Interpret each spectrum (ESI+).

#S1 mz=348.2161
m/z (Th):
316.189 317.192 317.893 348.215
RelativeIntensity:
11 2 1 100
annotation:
[C19H26NO3+ (loss of CH4O)] - - [C20H30NO4+ precursor]
Assignment: Best ion formula, uncertain: C20H30NO4+. Estimated probability 0.74. Retention 253 s.

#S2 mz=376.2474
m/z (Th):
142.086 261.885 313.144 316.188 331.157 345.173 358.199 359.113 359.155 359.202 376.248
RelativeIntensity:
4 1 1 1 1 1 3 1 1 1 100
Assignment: Best ion formula, uncertain: C22H34NO4+. A better scan would help confirm this. Retention 253 s.

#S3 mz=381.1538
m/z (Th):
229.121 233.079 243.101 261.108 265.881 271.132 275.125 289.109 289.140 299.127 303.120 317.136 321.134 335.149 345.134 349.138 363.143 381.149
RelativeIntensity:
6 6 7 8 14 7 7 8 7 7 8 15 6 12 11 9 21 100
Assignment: Mass differences fit CH2O2 + H2O to 317.136. Retention 254 s.

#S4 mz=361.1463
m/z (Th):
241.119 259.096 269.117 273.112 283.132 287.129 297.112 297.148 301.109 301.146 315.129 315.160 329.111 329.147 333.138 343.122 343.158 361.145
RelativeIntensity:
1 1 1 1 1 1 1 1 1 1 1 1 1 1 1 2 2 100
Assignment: Reads as metal adduct ion. Estimated probability 0.51. Retention 257 s.

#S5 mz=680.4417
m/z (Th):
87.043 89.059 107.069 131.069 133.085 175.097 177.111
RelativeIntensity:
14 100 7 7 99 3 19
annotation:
[C4H7O2+] [C4H9O2+] [C4H11O3+] [C6H11O3+] [C6H13O3+] - [C8H17O4+]
Assignment: Likely formula C30H62O15 ([M+NH4]+, ion C30H66NO15+). Class: Organooxygen compounds. Estimated probability 0.87. Retention 257 s.
Structure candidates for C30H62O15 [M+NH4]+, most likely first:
0.43 CCOCCOCCOCCOCCOCCOCCOCCOCCOCCOCCOCCOCCOCCOCCO
0.17 OCCOCCOCCOCCOCCOCCOCCCCOCCOCCOCCOCCOCCOCCOCCO
0.40 something else

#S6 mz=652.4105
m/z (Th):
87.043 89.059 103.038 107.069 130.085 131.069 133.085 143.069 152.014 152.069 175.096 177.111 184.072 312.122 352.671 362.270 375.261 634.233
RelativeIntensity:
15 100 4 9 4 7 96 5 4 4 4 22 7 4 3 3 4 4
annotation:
[C4H7O2+] [C4H9O2+ (*CCOCCO)] - [C4H11O3+ (*OCCOCCO)] - [C6H11O3+] [C6H13O3+ (*CCOCCOCCO)] [C7H11O3+] - [C8H10NO2+] - [C8H17O4+ (*CCOCCOCCOCCO)] - - - - - -
Assignment: [M+NH4]+ of C28H58O15, probably HO-PEG14-OH, OCCOCCOCCOCCOCCOCCOCCOCCOCCOCCOCCOCCOCCOCCO. Class: Organooxygen compounds. Estimated probability 0.84. Retention 258 s.
Structure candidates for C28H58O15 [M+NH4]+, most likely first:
0.84 HO-PEG14-OH, OCCOCCOCCOCCOCCOCCOCCOCCOCCOCCOCCOCCOCCOCCO
0.16 something else

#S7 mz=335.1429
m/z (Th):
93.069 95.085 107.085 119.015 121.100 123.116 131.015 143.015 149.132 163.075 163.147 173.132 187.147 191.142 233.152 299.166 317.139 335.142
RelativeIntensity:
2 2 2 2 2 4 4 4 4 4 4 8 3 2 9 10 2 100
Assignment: Mass differences fit HCl to 299.166. Small ions: 173.132 C13H17+, 163.147 C12H19+, 149.132 C11H17+, 123.116 C9H15+, 121.100 C9H13+, 107.085 C8H11+, 95.085 C7H11+, 93.069 C7H9+. Retention 260 s.

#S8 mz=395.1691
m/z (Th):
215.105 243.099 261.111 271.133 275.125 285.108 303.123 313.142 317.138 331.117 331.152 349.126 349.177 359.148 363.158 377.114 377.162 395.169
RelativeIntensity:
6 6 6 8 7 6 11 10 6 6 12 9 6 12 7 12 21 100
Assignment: Best ion formula, uncertain: C20H27O8+. Retention 261 s.

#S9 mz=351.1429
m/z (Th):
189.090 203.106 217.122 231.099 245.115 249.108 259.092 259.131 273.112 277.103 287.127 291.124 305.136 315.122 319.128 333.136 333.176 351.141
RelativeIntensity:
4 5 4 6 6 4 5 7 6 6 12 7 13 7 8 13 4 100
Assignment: Likely formula C18H22O7 ([M+H]+, ion C18H23O7+). Retention 262 s.

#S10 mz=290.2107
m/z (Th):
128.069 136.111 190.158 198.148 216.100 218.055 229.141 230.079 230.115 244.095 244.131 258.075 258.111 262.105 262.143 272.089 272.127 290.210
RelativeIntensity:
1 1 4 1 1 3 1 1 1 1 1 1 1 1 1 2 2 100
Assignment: Composition C18H28NO2+; not identified further. A better scan would help confirm this. Retention 264 s.

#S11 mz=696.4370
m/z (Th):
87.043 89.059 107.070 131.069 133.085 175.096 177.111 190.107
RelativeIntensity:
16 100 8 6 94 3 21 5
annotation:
[C4H7O2+] [C4H9O2+ (*CCOCCO)] [C4H11O3+ (*OCCOCCO)] [C6H11O3+] [C6H13O3+ (*CCOCCOCCO)] - [C8H17O4+ (*CCOCCOCCOCCO)] [C8H16NO4+]
Assignment: [M+NH4]+ of C30H62O16, probably HO-PEG15-OH, OCCOCCOCCOCCOCCOCCOCCOCCOCCOCCOCCOCCOCCOCCOCCO. Class: Organooxygen compounds. Estimated probability 0.89. Retention 265 s.
Structure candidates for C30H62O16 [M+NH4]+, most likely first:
0.89 HO-PEG15-OH, OCCOCCOCCOCCOCCOCCOCCOCCOCCOCCOCCOCCOCCOCCOCCO
0.11 something else

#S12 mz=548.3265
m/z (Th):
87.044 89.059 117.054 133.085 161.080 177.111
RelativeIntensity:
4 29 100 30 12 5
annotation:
- [C4H9O2+ (*CCOCCO)] [C5H9O3+] [C6H13O3+ (*CCOCCOCCO)] [C7H13O4+] [C8H17O4+ (*CCOCCOCCOCCO)]
Assignment: [M+NH4]+ of C23H46O13, probably COC(=O)COCCOCCOCCOCCOCCOCCOCCOCCOCCOCCO. Class: Carboxylic acids and derivatives. Estimated probability 0.73. Retention 269 s.
Structure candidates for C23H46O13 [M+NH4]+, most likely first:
0.73 COC(=O)COCCOCCOCCOCCOCCOCCOCCOCCOCCOCCO
0.04 O=C(O)CCOCCOCCOCCOCCOCCOCCOCCOCCOCCOCCO
0.23 something else

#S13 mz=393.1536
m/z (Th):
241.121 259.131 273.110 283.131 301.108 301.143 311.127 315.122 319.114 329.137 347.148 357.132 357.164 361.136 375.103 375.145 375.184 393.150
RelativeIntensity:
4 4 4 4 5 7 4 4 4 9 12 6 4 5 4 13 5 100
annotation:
[C16H17O2+] [C16H19O3+] - [C18H19O3+] - [C18H21O4+ (loss of C2H4O4)] [C19H19O4+ (loss of CH6O4)] - - [C19H21O5+ (loss of CH2O2 + H2O)] [C19H23O6+ (loss of CH2O2)] [C20H21O6+ (loss of 2 H2O)] - - - - - [C20H25O8+ precursor]
Assignment: Likely formula C20H24O8 ([M+H]+, ion C20H25O8+). Estimated probability 0.85. Retention 272 s.

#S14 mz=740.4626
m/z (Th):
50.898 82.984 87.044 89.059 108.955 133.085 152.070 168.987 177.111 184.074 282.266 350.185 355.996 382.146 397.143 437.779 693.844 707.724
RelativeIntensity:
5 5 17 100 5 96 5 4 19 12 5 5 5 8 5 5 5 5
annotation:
- - [C4H7O2+] [C4H9O2+ (*CCOCCO)] - [C6H13O3+ (*CCOCCOCCO)] [C8H10NO2+] - [C8H17O4+ (*CCOCCOCCOCCO)] - - - - - - - - -
Assignment: [M+NH4]+ of C32H66O17, probably HO-PEG16-OH, OCCOCCOCCOCCOCCOCCOCCOCCOCCOCCOCCOCCOCCOCCOCCOCCO. Class: Organooxygen compounds. Estimated probability 0.80. Retention 272 s.
Structure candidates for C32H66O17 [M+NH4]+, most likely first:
0.80 HO-PEG16-OH, OCCOCCOCCOCCOCCOCCOCCOCCOCCOCCOCCOCCOCCOCCOCCOCCO
0.20 something else

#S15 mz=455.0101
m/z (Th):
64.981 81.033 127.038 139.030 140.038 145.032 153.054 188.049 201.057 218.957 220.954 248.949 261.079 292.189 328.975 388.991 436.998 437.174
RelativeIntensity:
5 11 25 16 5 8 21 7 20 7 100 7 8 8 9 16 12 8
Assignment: Mass differences fit H2O to 436.998. Small ions: 153.054 C8H9O3+, 127.038 C6H7O3+, 81.033 C5H5O+. Retention 274 s.

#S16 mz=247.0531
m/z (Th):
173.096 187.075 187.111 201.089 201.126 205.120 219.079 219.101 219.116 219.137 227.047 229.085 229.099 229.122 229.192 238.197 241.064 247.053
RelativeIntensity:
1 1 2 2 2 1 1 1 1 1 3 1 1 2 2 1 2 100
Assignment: Not annotated. Retention 274 s.

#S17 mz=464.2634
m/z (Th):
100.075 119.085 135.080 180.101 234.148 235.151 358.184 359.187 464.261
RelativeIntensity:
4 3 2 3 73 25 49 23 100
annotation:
[C5H10NO+] - - [C10H14NO2+] [C14H20NO2+] - [C17H28NO7+] - [C25H38NO7+ precursor]
Assignment: Best ion formula, uncertain: C25H38NO7+. Estimated probability 0.54. Retention 277 s.

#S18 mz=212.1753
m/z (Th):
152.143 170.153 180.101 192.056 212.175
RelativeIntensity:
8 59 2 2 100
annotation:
[C10H18N+ (loss of CH4N2O)] [C10H20NO+ (loss of CH2N2)] - - [C11H22N3O+ precursor]
Assignment: Best ion formula, uncertain: C11H22N3O+. Estimated probability 0.63. Retention 279 s.

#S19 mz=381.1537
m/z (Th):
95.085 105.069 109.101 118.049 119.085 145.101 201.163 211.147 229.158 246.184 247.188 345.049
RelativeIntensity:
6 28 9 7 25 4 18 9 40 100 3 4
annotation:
[C7H11+] [C8H9+] [C8H13+] - [C9H11+] - [C15H21+] [C16H19+] [C16H21O+] - - -
Assignment: Likely formula C19H24O8 ([M+H]+, ion C19H25O8+). A better scan would help confirm this. Estimated probability 0.89. Retention 279 s.

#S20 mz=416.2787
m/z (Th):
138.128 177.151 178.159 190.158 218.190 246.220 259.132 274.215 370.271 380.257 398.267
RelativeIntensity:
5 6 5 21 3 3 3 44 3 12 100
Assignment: Formula candidates: C25H38NO4+ (58% of fragment height). The first would be C25H37NO4 as [M+H]+. If C25H38NO4+: fragment formulas: 398.267 C25H36NO3+, 380.257 C25H34NO2+, 274.215 C18H28NO+, 190.158 C13H20N+, 138.128 C9H16N+. Mass differences fit H2O to 398.267, 2 H2O to 380.257. Retention 280 s.

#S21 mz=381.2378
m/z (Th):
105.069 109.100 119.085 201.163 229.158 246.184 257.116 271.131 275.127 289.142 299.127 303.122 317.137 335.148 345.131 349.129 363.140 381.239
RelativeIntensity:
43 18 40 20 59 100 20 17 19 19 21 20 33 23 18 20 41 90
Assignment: Formula candidates: C20H33N2O5+ (46% of fragment height). Small ions: 119.085 C9H11+, 109.100 C8H13+, 105.069 C8H9+. Retention 281 s.

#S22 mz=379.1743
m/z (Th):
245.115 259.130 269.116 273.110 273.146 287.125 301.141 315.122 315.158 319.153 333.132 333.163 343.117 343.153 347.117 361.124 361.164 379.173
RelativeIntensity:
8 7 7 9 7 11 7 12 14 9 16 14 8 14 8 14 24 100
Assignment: Likely formula C20H26O7 ([M+H]+, ion C20H27O7+). Retention 283 s.

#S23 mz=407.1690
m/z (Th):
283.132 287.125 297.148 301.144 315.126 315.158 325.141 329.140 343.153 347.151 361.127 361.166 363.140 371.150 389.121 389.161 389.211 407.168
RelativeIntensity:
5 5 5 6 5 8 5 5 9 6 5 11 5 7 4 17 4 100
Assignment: Likely formula C21H26O8 ([M+H]+, ion C21H27O8+). Retention 285 s.

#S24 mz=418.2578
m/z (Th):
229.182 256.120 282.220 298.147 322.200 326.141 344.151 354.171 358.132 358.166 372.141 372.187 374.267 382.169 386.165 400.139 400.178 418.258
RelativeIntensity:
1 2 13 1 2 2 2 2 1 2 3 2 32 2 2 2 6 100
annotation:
- - [C20H28N+] - [C18H28NO4+ (loss of C6H8O)] - - - - - - - [C23H36NO3+ (loss of CO2)] - - - - [C24H36NO5+ precursor]
Assignment: Likely formula C24H35NO5 ([M+H]+, ion C24H36NO5+). Estimated probability 0.74. Retention 286 s.

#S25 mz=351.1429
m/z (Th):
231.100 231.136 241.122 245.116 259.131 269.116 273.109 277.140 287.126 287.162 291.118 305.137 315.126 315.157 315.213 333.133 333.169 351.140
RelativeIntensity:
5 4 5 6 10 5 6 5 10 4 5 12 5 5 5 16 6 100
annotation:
[C14H15O3+] [C15H19O2+] - [C15H17O3+] [C16H19O3+ (loss of C2H4O4)] [C17H17O3+ (loss of CH6O4)] - - [C17H19O4+ (loss of CH2O2 + H2O)] - - [C17H21O5+ (loss of CH2O2)] - - - - - [C18H23O7+ precursor]
Assignment: Likely formula C18H22O7 ([M+H]+, ion C18H23O7+). Estimated probability 0.87. Retention 286 s.

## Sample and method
Source given for the study: environmental samples
MS platform: LTQ Orbitrap Elite
Latitude and longitude as deposited: 32.58 N, 117.13 W
Site: Imperial Beach
Material: seawater or river water
Setting: surf zone
Method: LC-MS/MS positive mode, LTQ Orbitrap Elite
Extract: PPL solid-phase extraction
Dataset: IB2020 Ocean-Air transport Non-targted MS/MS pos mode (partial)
